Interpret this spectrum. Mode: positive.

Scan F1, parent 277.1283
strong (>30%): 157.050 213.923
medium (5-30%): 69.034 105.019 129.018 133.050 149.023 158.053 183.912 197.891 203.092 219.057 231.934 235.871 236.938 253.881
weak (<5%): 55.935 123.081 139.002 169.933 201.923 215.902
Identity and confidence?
[M+H]+ of C12H20O7, probably Triethyl citrate, CCOC(=O)CC(O)(CC(=O)OCC)C(=O)OCC. (p = 0.72). Retention time: 3.7 min.
Candidates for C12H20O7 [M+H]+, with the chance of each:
Triethyl citrate, CCOC(=O)CC(O)(CC(=O)OCC)C(=O)OCC (0.72)
CCOC(=O)C1OC(C)(OCC)OC1C(=O)OCC (0.04)
not listed (0.24)
Fragment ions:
69.034: C4H5O+
105.019: C3H5O4+
129.018: C5H5O4+
133.050: C5H9O4+
149.023: C8H5O3+
157.050: C7H9O4+
203.092: C9H15O5+

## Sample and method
MS platform: Q Exactive
Study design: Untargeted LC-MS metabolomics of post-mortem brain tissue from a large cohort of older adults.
Run type: blank
Project: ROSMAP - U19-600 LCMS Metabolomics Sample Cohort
Keywords: brain
Repository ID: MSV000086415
